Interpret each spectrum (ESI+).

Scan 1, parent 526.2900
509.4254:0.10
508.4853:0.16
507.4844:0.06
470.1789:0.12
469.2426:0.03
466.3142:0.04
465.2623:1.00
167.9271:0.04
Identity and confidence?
Tentative composition C30H36N7O2+. Eluted at 1540 s.

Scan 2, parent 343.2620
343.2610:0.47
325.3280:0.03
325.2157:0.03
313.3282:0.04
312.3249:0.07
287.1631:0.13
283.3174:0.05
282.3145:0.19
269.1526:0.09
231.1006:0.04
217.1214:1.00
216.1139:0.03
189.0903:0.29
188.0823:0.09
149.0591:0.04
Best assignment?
Formula candidates: C23H35O2+ (51% of fragment height). Assuming C23H35O2+: peaks explained: 217.1214 C14H17O2+, 189.0903 C12H13O2+. Eluted at 1544 s.

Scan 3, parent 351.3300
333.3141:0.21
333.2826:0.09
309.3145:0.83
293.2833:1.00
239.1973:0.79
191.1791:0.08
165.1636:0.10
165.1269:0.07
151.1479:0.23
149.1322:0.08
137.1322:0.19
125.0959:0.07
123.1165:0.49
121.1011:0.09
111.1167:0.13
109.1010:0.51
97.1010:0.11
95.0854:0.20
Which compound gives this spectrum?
By mass alone: 151.1479 C11H19+, 123.1165 C9H15+, 109.1010 C8H13+. Eluted at 1538 s.

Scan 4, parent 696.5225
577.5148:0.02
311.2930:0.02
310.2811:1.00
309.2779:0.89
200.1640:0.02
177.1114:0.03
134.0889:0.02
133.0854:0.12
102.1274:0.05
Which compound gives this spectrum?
Fragments: 309.2779 C20H37O2+, 133.0854 C6H13O3+. The ion is C36H74NO11+. Class: Fatty Acyls. Eluted at 1532 s.

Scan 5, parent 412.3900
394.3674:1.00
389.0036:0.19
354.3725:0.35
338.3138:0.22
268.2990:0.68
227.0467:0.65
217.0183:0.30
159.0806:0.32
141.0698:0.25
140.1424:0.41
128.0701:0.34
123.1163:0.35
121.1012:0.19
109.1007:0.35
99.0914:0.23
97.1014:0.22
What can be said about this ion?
By mass alone: 140.1424 C9H18N+, 123.1163 C9H15+, 109.1007 C8H13+. Eluted at 1550 s.

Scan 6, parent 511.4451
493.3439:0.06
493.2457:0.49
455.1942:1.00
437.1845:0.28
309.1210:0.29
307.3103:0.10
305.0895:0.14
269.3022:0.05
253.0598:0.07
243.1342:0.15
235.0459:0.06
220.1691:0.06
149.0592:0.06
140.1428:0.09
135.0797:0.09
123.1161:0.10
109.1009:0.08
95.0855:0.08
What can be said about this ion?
By mass alone: 140.1428 C9H18N+, 123.1161 C9H15+, 109.1009 C8H13+. Eluted at 1546 s.

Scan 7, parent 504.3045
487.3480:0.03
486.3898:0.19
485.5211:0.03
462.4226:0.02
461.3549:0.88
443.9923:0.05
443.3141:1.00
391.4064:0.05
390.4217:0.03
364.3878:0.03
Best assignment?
The ion is C23H48NNaO7P+. This scan alone may not settle the call. Eluted at 1524 s.

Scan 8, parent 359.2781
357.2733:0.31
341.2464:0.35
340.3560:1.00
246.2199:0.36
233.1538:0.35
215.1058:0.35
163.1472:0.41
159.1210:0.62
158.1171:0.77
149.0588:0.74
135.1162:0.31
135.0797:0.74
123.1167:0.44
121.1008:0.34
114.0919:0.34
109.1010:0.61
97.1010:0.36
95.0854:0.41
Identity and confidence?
Tentative composition C20H39O5+. Another ion of the same compound would help confirm this. Eluted at 1522 s.

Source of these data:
Organism or sample type: Homo sapiens
MS platform: LTQ Orbitrap Velos
Treatment: mock infection
Material: primary human airway epithelial cells
Time: 36 h
Method: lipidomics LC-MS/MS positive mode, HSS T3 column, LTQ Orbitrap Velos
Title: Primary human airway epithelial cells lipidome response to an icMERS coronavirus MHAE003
